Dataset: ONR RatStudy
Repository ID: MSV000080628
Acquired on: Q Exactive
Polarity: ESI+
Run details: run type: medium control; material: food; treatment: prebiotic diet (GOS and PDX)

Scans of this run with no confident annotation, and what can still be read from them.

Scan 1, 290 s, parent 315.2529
S (above 25% of base peak): 67.0546 [C5H7+],71.0859 [C5H11+],81.0701 [C6H9+],85.1014 [C6H13+],95.0856 [C7H11+],99.0806 [C6H11O+],109.1013 [C8H13+],113.0961 [C7H13O+],147.1169 [C11H15+],279.2316 [C18H31O2+] | M (5-25%): 57.0704 [C4H9+],69.0702 [C5H9+],83.0857 [C6H11+],91.0543 [C7H7+],93.0700 [C7H9+],97.1012 [C7H13+],107.0857 [C8H11+],119.0856 [C9H11+],121.1014 [C9H13+],123.1169 [C9H15+],133.1013 [C10H13+],135.1168 [C10H15+],137.1325 [C10H17+],149.0598,149.1326 [C11H17+],151.1122 [C10H15O+],151.1482 [C11H19+],161.1325 [C12H17+],163.1484 [C12H19+],165.1276 [C11H17O+],167.1431 [C11H19O+],173.1328 [C13H17+],187.1328 [C10H19O3+],243.2108 [C18H27+],261.2215 [C18H29O+],280.2350
ID: C18H35O4+; most likely C18H34O4 as [M+H]+. No structure assigned. Confidence 0.93.

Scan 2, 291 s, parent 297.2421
S (above 25% of base peak): 67.0546 [C5H7+],71.0859 [C5H11+],81.0701 [C6H9+],95.0856 [C7H11+],99.0805 [C6H11O+],279.2316 [C18H31O2+],280.2630 | M (5-25%): 55.0547 [C4H7+],57.0704 [C4H9+],69.0703 [C5H9+],79.0544 [C6H7+],83.0857 [C6H11+],85.1014 [C6H13+],91.0542 [C7H7+],93.0700 [C7H9+],97.1013 [C7H13+],107.0856 [C8H11+],109.1012 [C8H13+],113.0961 [C7H13O+],119.0855 [C9H11+],121.1013 [C9H13+],123.1167 [C9H15+],125.0962 [C8H13O+],133.1011 [C10H13+],135.1168 [C10H15+],137.1325 [C10H17+],147.1172 [C11H15+],149.1330 [C11H17+],163.1487 [C12H19+],165.1275 [C11H17O+],232.9281,243.2102 [C18H27+],250.2528,250.9384,261.2218 [C18H29O+],280.2347
ID: Composition C18H33O3+; not identified further. Confidence 1.00.

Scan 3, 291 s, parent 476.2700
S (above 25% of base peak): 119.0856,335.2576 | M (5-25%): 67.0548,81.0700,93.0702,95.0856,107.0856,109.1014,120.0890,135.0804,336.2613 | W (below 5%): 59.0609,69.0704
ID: By mass alone: 119.0856 C9H11+, 109.1014 C8H13+, 107.0856 C8H11+, 95.0856 C7H11+, 93.0702 C7H9+, 81.0700 C6H9+, 67.0548 C5H7+.

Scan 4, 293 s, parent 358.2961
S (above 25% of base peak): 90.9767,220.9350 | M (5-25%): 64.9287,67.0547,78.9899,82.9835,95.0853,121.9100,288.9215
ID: Tentative composition C20H40NO4+. This scan alone may not settle the call. Some main peaks are unassigned, so the spectrum may be mixed.

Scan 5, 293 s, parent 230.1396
S (above 25% of base peak): 129.0546 [C6H9O3+],230.1404 [C11H20NO4+ precursor] | M (5-25%): 101.0596 [C5H9O2+],111.0442 [C6H7O2+],147.0654 [C6H11O4+],148.0871,149.0710,171.1017 [C9H15O3+],189.1136 | W (below 5%): 55.0548 [C4H7+],57.0704 [C4H9+],58.0658 [C3H8N+],61.9115,90.9770,107.0602,128.1595,147.9993,190.0981
ID: Tentative composition C11H20NO4+. Confidence 0.75.

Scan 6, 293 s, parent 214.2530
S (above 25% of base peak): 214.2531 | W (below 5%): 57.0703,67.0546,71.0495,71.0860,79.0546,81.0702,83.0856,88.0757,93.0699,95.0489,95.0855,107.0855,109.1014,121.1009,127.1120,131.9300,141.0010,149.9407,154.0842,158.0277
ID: Composition C14H32N+; not identified further.

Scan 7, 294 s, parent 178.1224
S (above 25% of base peak): 119.0492 [C8H7O+],178.1226 [C11H16NO+ precursor] | M (5-25%): 58.0657 [C3H8N+],59.0497 [C3H7O+],73.0288,91.0543 [C7H7+],105.0339 [C7H5O+],149.0235 | W (below 5%): 120.0527,155.9750
ID: [M]+ of C11H16NO; best candidate, uncertain: trimethyl(phenacyl)azanium, C[N+](C)(C)CC(=O)c1ccccc1. Confidence 0.60.
Chance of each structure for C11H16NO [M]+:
- 60% trimethyl(phenacyl)azanium, C[N+](C)(C)CC(=O)c1ccccc1
- 40% something else

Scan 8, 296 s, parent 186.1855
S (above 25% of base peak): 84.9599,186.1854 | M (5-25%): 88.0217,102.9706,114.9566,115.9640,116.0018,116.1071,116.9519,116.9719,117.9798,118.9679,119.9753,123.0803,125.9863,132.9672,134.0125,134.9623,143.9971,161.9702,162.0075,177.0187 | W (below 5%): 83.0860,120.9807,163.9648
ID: C11H24NO+; most likely C11H23NO as [M+H]+. No structure assigned. Some main peaks are unassigned, so the spectrum may be mixed.
